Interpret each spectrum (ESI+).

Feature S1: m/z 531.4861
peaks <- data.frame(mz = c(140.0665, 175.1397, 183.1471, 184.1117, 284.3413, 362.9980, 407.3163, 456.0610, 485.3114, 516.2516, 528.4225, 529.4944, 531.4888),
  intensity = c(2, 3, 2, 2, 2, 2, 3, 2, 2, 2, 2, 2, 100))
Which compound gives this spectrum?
Ion formula probably C32H64N2NaO2+. Another ion of the same compound would help confirm this. RT = 583 s

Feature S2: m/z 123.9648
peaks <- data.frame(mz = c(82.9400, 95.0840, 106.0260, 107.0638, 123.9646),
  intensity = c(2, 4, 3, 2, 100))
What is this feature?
Reads as inorganic or metal-containing ion. A better scan would help confirm this. RT = 610 s

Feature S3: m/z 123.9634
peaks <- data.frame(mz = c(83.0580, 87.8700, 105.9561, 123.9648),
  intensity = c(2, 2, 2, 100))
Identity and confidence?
Reads as inorganic or metal-containing ion. A better scan would help confirm this. RT = 616 s

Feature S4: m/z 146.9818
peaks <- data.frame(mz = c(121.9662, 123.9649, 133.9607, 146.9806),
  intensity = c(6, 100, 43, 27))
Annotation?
Reads as inorganic or metal-containing ion. RT = 602 s

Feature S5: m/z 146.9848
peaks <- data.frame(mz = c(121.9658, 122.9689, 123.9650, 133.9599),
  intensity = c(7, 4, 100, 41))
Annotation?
Reads as inorganic or metal-containing ion. RT = 617 s

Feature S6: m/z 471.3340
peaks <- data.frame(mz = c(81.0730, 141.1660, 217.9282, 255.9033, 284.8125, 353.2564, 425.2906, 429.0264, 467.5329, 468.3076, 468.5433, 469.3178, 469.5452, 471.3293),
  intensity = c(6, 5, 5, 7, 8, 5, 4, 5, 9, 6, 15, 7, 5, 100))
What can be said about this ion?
Precursor loses C2H6O to 425.2906. No formula scored well. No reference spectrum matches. RT = 572 s

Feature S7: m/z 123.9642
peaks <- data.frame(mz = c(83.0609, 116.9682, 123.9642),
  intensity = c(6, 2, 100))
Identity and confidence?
Reads as inorganic or metal-containing ion. A better scan would help confirm this. RT = 598 s

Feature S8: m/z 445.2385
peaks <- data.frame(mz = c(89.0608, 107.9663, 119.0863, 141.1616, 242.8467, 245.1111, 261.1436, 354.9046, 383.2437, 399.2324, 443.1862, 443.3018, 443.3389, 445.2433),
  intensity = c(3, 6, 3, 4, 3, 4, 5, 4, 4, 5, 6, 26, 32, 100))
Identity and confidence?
Precursor loses CH2O2 to 399.2324. By mass alone: 119.0863 C9H11+. No formula scored well. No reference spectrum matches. RT = 579 s

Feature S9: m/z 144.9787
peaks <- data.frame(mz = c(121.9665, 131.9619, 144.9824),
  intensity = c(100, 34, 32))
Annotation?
Reads as inorganic or metal-containing ion. RT = 615 s

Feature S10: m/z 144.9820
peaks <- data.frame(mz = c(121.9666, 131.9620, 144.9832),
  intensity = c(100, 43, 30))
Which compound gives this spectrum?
Reads as inorganic or metal-containing ion. RT = 549 s

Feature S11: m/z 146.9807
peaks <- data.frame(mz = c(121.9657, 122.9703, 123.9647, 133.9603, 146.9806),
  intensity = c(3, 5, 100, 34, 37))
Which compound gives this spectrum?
Reads as inorganic or metal-containing ion. RT = 603 s

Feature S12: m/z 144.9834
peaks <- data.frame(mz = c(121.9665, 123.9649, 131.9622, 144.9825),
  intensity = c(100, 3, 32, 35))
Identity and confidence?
Ion formula probably C5H2N2NaS+. A better scan would help confirm this. Much of the strong signal is not assigned to this ion. RT = 548 s

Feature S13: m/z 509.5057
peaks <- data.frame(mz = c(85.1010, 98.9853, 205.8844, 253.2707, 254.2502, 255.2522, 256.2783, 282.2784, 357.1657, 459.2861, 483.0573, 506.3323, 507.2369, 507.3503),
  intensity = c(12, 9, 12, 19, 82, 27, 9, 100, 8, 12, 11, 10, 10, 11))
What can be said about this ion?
Ion formula probably C32H65N2O2+. A better scan would help confirm this. RT = 581 s

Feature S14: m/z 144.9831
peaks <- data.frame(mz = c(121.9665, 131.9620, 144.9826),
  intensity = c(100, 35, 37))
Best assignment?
Reads as inorganic or metal-containing ion. RT = 619 s

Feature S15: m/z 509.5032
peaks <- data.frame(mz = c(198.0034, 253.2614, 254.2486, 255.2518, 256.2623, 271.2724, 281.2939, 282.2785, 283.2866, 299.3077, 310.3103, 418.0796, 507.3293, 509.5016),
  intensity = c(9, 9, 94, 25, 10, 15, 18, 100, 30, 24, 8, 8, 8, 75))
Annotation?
Ion formula probably C32H65N2O2+. A better scan would help confirm this. RT = 582 s.
Peaks:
509.5016 = C32H65N2O2+ precursor
310.3103 = C20H40NO+
282.2785 = C18H36NO+
281.2939 = C18H37N2+
271.2724 = C16H35N2O+
256.2623 = C16H34NO+
254.2486 = C16H32NO+
Possible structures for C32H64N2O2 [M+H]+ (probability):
N-[2-(tetradecanoylamino)ethyl]hexadecanamide, CCCCCCCCCCCCCCCC(=O)NCCNC(=O)CCCCCCCCCCCCC 9%
N-[4-(tetradecanoylamino)butyl]tetradecanamide, CCCCCCCCCCCCCC(=O)NCCCCNC(=O)CCCCCCCCCCCCC 3%
something else 88%

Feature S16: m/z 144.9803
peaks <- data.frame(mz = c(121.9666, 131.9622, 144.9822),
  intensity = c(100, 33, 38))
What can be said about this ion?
Reads as inorganic or metal-containing ion. RT = 608 s

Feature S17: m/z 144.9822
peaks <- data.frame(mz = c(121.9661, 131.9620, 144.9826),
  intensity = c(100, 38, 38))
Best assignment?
Reads as inorganic or metal-containing ion. RT = 583 s

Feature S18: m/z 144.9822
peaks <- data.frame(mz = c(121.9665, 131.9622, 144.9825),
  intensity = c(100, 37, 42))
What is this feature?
Reads as inorganic or metal-containing ion. RT = 614 s

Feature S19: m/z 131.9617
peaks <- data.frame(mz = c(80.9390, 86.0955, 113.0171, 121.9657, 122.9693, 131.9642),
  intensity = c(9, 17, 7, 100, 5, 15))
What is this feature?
Reads as inorganic or metal-containing ion. RT = 549 s

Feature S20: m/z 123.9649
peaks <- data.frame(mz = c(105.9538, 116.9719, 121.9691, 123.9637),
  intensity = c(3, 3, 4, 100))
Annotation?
Reads as inorganic or metal-containing ion. RT = 614 s

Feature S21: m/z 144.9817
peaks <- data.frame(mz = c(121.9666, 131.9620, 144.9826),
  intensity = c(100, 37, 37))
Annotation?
Reads as inorganic or metal-containing ion. RT = 582 s

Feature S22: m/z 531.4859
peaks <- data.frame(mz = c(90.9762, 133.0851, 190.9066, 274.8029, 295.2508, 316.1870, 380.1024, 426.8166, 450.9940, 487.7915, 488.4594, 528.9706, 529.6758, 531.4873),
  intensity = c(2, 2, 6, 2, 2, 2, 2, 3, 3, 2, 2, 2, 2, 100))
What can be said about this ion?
The ion is C32H64N2NaO2+. Another ion of the same compound would help confirm this. RT = 582 s

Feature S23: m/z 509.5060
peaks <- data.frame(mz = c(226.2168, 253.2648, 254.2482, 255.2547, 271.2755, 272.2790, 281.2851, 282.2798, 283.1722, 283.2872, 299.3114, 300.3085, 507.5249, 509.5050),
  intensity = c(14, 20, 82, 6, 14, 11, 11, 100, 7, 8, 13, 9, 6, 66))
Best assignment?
Ion formula probably C32H65N2O2+. A better scan would help confirm this. RT = 583 s.
Peaks:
509.5050 = C32H65N2O2+ precursor
282.2798 = C18H36NO+
281.2851 = C19H37O+
271.2755 = C16H35N2O+
254.2482 = C16H32NO+
253.2648 = C16H33N2+
226.2168 = C14H28NO+
Possible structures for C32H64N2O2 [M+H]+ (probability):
N-[2-(tetradecanoylamino)ethyl]hexadecanamide, CCCCCCCCCCCCCCCC(=O)NCCNC(=O)CCCCCCCCCCCCC 11%
N-[4-(tetradecanoylamino)butyl]tetradecanamide, CCCCCCCCCCCCCC(=O)NCCCCNC(=O)CCCCCCCCCCCCC 3%
something else 86%

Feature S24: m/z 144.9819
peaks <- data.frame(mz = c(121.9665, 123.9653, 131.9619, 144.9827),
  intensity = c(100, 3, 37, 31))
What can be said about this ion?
Reads as inorganic or metal-containing ion. RT = 624 s

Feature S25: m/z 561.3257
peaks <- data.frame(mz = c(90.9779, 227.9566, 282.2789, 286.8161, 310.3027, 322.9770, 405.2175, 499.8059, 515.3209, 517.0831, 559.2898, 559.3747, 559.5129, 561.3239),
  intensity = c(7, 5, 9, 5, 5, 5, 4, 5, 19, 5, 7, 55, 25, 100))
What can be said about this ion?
Precursor loses CH2O2 to 515.3209. No formula scored well. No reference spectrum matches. RT = 591 s

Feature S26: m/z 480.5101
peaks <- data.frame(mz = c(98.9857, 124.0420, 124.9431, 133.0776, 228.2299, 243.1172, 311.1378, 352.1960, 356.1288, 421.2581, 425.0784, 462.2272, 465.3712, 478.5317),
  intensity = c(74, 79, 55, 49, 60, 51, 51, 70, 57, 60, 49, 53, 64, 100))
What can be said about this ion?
Ion formula probably C32H66NO+. A better scan would help confirm this. RT = 568 s

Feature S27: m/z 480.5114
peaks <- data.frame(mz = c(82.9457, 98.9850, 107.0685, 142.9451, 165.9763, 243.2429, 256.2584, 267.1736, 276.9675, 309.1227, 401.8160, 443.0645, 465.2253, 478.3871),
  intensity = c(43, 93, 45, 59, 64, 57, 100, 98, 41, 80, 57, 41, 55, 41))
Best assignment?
Ion formula probably C32H66NO+. A better scan would help confirm this. RT = 572 s

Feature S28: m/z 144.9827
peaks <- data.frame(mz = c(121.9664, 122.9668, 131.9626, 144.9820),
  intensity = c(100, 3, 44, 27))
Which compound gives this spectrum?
Reads as inorganic or metal-containing ion. RT = 550 s

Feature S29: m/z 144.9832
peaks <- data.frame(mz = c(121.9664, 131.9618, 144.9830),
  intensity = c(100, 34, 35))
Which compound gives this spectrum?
Reads as inorganic or metal-containing ion. RT = 582 s

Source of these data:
Sample origin: Homo sapiens
MS platform: maXis
Preparation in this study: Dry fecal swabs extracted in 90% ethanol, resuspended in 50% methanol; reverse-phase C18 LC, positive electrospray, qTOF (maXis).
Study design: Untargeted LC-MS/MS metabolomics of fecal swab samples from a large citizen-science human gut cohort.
Clinical group: healthy
Material: feces
Extract: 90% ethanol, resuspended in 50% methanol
Dataset: AmericanGut3K dataset
Keywords: Fecal
